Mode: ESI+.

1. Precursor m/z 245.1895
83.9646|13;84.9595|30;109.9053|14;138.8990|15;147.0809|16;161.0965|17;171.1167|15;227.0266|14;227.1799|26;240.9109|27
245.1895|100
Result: Best ion formula, uncertain: C17H25O+. tR 272 s.

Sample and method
Sample origin: Mus musculus
Acquired on: Q Exactive
Preparation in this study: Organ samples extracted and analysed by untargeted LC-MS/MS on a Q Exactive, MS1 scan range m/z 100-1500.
This injection: sex: female; material: lung
Study: ABX 3D Mouse Plates 22-28
